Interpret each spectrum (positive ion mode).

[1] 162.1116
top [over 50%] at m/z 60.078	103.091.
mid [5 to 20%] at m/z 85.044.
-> Ion formula probably C7H16NO3+. This scan alone may not settle the call. Some main peaks are unassigned, so the spectrum may be mixed. Observed at 2.1 min.

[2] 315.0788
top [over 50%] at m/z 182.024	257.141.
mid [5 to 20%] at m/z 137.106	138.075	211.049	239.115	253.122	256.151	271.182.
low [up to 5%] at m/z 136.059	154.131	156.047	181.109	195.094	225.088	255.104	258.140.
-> Ion formula probably C10H16N2NaO8+. This scan alone may not settle the call. Some main peaks are unassigned, so the spectrum may be mixed. Observed at 1.9 min.

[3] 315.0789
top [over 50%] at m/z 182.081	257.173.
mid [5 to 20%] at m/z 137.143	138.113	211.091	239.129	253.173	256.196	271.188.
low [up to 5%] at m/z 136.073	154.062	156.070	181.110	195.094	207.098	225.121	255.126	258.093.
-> Ion formula probably C10H16N2NaO8+. This scan alone may not settle the call. Some main peaks are unassigned, so the spectrum may be mixed. Observed at 2.1 min.

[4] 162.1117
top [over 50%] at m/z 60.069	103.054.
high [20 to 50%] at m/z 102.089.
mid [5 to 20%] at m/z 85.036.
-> Ion formula probably C7H16NO3+. This scan alone may not settle the call. Some main peaks are unassigned, so the spectrum may be mixed. Observed at 2.1 min.

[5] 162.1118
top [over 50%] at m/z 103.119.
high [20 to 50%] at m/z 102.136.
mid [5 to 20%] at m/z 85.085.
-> Ion formula probably C7H16NO3+. This scan alone may not settle the call. Some main peaks are unassigned, so the spectrum may be mixed. Observed at 1.9 min.

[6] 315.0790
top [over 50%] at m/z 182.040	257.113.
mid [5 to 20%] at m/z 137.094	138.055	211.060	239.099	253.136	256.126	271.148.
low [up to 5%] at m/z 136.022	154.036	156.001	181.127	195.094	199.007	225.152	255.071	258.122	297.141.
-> Ion formula probably C10H16N2NaO8+. This scan alone may not settle the call. Some main peaks are unassigned, so the spectrum may be mixed. Observed at 2.1 min.

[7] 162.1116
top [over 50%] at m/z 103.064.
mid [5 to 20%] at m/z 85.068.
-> Ion formula probably C7H16NO3+. This scan alone may not settle the call. (p = 0.80). Observed at 2.0 min.

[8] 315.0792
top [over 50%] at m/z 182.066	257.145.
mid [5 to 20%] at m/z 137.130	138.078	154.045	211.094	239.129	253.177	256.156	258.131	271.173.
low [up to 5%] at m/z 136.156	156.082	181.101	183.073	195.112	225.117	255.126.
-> Composition C10H16N2NaO8+; not identified further. This scan alone may not settle the call. Some main peaks are unassigned, so the spectrum may be mixed. Observed at 2.0 min.

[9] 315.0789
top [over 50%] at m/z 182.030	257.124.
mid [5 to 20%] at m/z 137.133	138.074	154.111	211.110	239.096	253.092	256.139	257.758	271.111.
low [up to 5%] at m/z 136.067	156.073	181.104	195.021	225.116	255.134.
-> Ion formula probably C10H16N2NaO8+. This scan alone may not settle the call. Some main peaks are unassigned, so the spectrum may be mixed. Observed at 2.0 min.

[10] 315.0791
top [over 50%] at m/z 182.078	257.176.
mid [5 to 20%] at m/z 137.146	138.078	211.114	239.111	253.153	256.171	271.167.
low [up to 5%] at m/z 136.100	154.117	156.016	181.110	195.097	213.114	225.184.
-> Composition C10H16N2NaO8+; not identified further. This scan alone may not settle the call. Some main peaks are unassigned, so the spectrum may be mixed. Observed at 2.0 min.

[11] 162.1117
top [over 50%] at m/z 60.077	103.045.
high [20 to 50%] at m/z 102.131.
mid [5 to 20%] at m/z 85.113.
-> Ion formula probably C7H16NO3+. This scan alone may not settle the call. Some main peaks are unassigned, so the spectrum may be mixed. Observed at 1.9 min.

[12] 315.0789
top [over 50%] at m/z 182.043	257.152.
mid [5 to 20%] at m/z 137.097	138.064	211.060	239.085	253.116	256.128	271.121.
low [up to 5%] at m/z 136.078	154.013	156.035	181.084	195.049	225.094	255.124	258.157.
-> Composition C10H16N2NaO8+; not identified further. This scan alone may not settle the call. Some main peaks are unassigned, so the spectrum may be mixed. Observed at 1.9 min.

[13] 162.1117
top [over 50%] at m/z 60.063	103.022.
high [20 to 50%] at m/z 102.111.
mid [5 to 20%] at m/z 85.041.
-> Ion formula probably C7H16NO3+. This scan alone may not settle the call. Some main peaks are unassigned, so the spectrum may be mixed. Observed at 2.1 min.

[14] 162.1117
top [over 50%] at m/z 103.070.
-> Ion formula probably C7H16NO3+. This scan alone may not settle the call. Some main peaks are unassigned, so the spectrum may be mixed. Observed at 2.0 min.

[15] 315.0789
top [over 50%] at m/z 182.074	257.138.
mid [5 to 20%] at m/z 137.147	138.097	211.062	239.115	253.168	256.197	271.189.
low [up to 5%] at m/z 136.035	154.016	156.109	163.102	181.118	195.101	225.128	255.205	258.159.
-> Ion formula probably C10H16N2NaO8+. This scan alone may not settle the call. Some main peaks are unassigned, so the spectrum may be mixed. Observed at 1.9 min.

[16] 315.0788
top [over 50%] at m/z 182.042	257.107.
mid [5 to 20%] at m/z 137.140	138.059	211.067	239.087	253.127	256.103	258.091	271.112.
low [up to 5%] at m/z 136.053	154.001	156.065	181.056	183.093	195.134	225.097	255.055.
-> Ion formula probably C10H16N2NaO8+. This scan alone may not settle the call. Some main peaks are unassigned, so the spectrum may be mixed. Observed at 2.0 min.

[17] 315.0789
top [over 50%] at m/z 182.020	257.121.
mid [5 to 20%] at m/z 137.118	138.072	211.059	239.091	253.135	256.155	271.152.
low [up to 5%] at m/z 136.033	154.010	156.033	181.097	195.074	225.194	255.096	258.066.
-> Ion formula probably C10H16N2NaO8+. This scan alone may not settle the call. Some main peaks are unassigned, so the spectrum may be mixed. Observed at 2.1 min.

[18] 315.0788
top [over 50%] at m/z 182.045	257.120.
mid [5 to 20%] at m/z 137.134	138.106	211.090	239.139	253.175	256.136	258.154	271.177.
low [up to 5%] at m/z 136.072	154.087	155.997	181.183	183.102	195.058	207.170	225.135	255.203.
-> Composition C10H16N2NaO8+; not identified further. This scan alone may not settle the call. Some main peaks are unassigned, so the spectrum may be mixed. Observed at 2.0 min.

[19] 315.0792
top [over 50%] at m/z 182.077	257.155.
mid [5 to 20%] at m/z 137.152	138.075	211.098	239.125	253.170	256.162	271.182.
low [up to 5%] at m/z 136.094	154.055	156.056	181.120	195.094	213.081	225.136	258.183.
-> Composition C10H16N2NaO8+; not identified further. This scan alone may not settle the call. Some main peaks are unassigned, so the spectrum may be mixed. Observed at 2.0 min.

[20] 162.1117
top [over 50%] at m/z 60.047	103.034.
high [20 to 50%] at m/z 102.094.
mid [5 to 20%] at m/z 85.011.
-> Ion formula probably C7H16NO3+. This scan alone may not settle the call. Some main peaks are unassigned, so the spectrum may be mixed. Observed at 1.9 min.

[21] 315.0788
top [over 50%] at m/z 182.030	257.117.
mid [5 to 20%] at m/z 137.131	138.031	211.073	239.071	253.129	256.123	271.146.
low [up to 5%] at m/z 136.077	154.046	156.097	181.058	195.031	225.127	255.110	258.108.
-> Ion formula probably C10H16N2NaO8+. This scan alone may not settle the call. Some main peaks are unassigned, so the spectrum may be mixed. Observed at 2.0 min.

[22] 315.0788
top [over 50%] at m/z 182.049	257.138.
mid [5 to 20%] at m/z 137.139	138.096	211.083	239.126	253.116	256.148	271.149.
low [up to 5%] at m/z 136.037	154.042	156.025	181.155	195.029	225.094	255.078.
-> Composition C10H16N2NaO8+; not identified further. This scan alone may not settle the call. Some main peaks are unassigned, so the spectrum may be mixed. Observed at 1.9 min.

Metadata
Source: Homo sapiens
MS platform: LTQ Orbitrap Velos (Thermo Scientific)
Preparation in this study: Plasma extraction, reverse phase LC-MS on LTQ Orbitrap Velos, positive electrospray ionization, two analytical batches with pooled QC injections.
Material: maternal plasma
Dataset: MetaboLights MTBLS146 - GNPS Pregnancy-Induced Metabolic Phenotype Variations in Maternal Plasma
